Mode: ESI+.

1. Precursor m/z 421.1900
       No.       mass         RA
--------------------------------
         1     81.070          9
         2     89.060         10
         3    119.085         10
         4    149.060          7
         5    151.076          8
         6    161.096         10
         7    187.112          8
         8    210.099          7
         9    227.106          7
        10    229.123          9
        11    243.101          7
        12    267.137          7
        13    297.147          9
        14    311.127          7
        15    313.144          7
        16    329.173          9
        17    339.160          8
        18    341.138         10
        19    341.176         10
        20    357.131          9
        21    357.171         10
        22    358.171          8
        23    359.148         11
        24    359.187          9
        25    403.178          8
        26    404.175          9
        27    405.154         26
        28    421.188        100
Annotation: Fragments with one fitting formula: 151.076 C9H11O2+, 119.085 C9H11+, 89.060 C4H9O2+, 81.070 C6H9+. Commonly read as 89.060 (polyethylene glycol unit), though other structures fit. RT 5.3 min.

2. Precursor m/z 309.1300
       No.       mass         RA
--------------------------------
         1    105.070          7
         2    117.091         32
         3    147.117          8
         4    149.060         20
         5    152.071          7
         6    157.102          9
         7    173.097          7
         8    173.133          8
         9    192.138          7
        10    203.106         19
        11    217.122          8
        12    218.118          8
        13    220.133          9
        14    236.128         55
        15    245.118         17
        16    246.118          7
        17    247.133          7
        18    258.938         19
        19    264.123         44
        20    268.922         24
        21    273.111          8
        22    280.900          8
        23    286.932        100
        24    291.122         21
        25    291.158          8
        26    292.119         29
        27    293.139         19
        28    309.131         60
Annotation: Fragments with one fitting formula: 157.102 C12H13+, 147.117 C11H15+, 117.091 C6H13O2+, 105.070 C8H9+. RT 5.3 min.

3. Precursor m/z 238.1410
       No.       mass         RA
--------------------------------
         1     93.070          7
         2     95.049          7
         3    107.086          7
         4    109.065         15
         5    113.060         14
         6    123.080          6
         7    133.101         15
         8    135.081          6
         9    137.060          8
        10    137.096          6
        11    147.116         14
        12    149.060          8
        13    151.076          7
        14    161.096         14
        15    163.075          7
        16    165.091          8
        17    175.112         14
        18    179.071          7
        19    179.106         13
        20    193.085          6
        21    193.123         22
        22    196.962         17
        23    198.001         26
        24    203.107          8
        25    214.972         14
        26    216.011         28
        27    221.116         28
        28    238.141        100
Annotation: Tentative composition C11H21NNaO3+. Another ion of the same compound would help confirm this. Confidence 0.68. RT 5.3 min.
Peak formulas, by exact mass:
  238.141 C11H21NNaO3+ (precursor)
  179.106 C11H15O2+
  165.091 C10H13O2+
  161.096 C11H13O+
  151.076 C9H11O2+
  147.116 C11H15+
  137.096 C9H13O+
  137.060 C8H9O2+
  135.081 C9H11O+
  133.101 C10H13+
  123.080 C8H11O+
  113.060 C6H9O2+
  109.065 C7H9O+
  107.086 C8H11+
  95.049 C6H7O+
  93.070 C7H9+

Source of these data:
Source given for the study: environmental samples
Instrument: Q Exactive
Preparation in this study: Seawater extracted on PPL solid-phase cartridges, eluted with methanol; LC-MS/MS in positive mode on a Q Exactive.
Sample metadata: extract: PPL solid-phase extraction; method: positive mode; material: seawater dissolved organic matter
Project: Marine DOM Hawaii K-Bay Survey
Keywords: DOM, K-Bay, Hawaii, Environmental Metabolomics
